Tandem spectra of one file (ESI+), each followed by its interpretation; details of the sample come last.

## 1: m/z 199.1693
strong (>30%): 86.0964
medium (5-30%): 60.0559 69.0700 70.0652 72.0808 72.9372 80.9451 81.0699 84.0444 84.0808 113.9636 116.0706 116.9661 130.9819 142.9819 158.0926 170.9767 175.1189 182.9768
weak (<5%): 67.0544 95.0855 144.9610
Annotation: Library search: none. Formula: undetermined. Low-mass fragments fit 81.0699 C6H9+, 69.0700 C5H9+. tR 1.4 min.

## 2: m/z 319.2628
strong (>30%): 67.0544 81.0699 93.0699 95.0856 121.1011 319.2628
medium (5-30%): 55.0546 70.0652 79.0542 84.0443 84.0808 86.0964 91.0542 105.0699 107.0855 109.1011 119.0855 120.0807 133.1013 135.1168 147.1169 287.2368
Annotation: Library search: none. Formula: undetermined. Neutral losses: CH4O to 287.2368. Low-mass fragments fit 147.1169 C11H15+, 135.1168 C10H15+, 133.1013 C10H13+, 121.1011 C9H13+, 119.0855 C9H11+, 109.1011 C8H13+, 107.0855 C8H11+, 105.0699 C8H9+, 95.0856 C7H11+, 93.0699 C7H9+, 91.0542 C7H7+, 86.0964 C5H12N+, 84.0808 C5H10N+, 84.0443 C4H6NO+, 81.0699 C6H9+, 79.0542 C6H7+, 70.0652 C4H8N+, 67.0544 C5H7+, 55.0546 C4H7+. tR 1.4 min.

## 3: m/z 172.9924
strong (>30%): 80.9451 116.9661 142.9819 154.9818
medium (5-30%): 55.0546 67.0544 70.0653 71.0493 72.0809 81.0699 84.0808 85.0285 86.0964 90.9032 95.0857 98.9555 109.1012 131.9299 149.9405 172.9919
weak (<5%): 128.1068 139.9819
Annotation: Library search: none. Formula: undetermined. Neutral losses: H2O to 154.9818, CH2O to 142.9819. tR 1.4 min.

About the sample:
Organism or sample type: Mus musculus
MS platform: Q Exactive
Study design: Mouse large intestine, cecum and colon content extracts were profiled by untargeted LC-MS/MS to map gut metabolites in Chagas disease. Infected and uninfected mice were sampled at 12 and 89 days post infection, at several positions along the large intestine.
Sample metadata: time: 89 days post infection; health: Chagas disease; material: cecum tissue; treatment: Trypanosoma cruzi infection; method: reverse phase C8, positive ESI, Q Exactive Plus, ddMS2
Title: Mice GIMap Large-Intestine Positive
MassIVE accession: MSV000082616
